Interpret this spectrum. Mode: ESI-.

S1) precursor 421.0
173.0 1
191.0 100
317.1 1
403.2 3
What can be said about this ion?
Likely inorganic or metal-containing ion. (p = 0.65).

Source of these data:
MS platform: LTQ-FT
